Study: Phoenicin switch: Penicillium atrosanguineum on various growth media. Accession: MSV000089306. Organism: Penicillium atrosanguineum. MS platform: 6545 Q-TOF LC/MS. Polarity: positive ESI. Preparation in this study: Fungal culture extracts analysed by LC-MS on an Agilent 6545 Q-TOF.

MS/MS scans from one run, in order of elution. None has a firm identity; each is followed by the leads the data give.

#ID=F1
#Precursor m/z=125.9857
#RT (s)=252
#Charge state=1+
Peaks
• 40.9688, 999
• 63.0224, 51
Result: Reads as inorganic or metal-containing ion. This scan alone may not settle the call.

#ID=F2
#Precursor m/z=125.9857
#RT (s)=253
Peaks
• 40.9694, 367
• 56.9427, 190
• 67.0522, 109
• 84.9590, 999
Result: Likely calcium adduct ion: CaC3H4NO2+.

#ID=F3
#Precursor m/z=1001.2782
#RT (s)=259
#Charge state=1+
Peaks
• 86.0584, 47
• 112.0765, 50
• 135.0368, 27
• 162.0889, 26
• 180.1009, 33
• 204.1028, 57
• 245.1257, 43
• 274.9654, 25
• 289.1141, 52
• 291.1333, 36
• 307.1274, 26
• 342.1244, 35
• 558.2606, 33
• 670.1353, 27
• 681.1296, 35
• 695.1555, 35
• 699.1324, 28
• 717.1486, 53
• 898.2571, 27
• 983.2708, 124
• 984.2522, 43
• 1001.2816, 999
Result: Mass differences fit NH3 to 984.2522, H2O to 983.2708. By mass alone: 112.0765 C6H10NO+. Formula: undetermined. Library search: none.

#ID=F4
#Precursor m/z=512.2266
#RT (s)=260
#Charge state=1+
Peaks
• 107.0470, 22
• 121.0642, 139 [C8H9O+]
• 122.0697, 36
• 147.0798, 74 [C10H11O+]
• 151.0707, 34
• 159.1171, 43 [C12H15+]
• 163.0761, 26
• 164.0829, 173 [C10H12O2+•]
• 173.0968, 30
• 201.0889, 54
• 203.0675, 48
• 216.1045, 38
• 226.0998, 31
• 234.1117, 999 [C13H16NO3+]
• 243.1001, 43 [C15H15O3+]
• 276.1233, 31
• 380.1866, 31
• 397.1863, 172 [C20H29O8+]
• 432.2146, 23
• 494.2133, 93
Result: Ion formula probably C28H34NO8+.

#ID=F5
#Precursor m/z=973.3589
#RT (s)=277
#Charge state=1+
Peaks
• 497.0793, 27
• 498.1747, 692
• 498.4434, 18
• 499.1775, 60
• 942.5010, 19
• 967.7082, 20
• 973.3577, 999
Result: Likely formula C25H25N5O5 ([2M+Na]+, ion C50H50N10NaO10+). Likely class: Diazanaphthalenes. This ion alone may not settle the call.

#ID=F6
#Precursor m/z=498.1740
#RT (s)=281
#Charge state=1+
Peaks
• 111.0433, 28 [C6H7O2+]
• 186.2265, 58
• 235.0793, 53 [C8H12N4NaO3+]
• 239.0388, 147 [C6H8N4NaO5+]
• 248.1869, 54
• 250.0636, 9
• 252.1446, 28 [C11H18N5O2+]
• 262.0584, 38 [C13H9N3NaO2+]
• 280.0655, 37
• 281.0501, 121 [C11H8N5NaO3+•]
• 293.0856, 47 [C10H14N4NaO5+]
• 378.2026, 57
• 395.1088, 24 [C21H16N4NaO3+]
• 419.1452, 27 [C24H20N4NaO2+ (CH5NO3 lost)]
• 439.1393, 91
• 452.9281, 34
• 480.1202, 56
• 480.1647, 111 [C25H23N5NaO4+ (H2O lost)]
• 498.1730, 999 [C25H25N5NaO5+ (precursor)]
Result: Likely formula C25H25N5O5 ([M+Na]+, ion C25H25N5NaO5+). Likely class: Diazanaphthalenes. This ion alone may not settle the call.

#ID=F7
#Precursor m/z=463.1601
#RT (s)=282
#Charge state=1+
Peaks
• 112.0396, 49 [C5H6NO2+]
• 133.0638, 94 [C9H9O+]
• 143.0851, 60 [C11H11+]
• 144.0791, 90
• 156.0802, 54 [C11H10N+]
• 167.0619, 171
• 169.0745, 999
• 171.0694, 64
• 171.0891, 317
• 183.0910, 374 [C12H11N2+]
• 184.0975, 48 [C9H14NO3+]
• 185.1064, 80 [C12H13N2+]
• 189.0646, 198 [C10H9N2O2+]
• 199.0868, 142 [C12H11N2O+]
• 211.0877, 208
• 213.0635, 124 [C9H11NO5+•]
• 229.0963, 412 [C13H13N2O2+]
• 241.0581, 150 [C10H11NO6+•]
• 255.1056, 53
• 257.0890, 82
• 312.1133, 60 [C20H14N3O+]
• 355.1548, 91
Result: Likely formula C24H22N4O6 ([M+H]+, ion C24H23N4O6+).

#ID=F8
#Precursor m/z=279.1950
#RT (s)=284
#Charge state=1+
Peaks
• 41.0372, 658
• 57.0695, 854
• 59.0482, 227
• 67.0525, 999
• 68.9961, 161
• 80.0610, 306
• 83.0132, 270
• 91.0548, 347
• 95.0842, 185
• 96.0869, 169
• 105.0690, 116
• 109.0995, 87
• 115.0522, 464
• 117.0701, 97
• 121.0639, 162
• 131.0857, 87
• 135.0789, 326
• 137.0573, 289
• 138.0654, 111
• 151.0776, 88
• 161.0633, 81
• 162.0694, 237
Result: Composition C17H27O3+; not identified further. This scan alone may not settle the call.
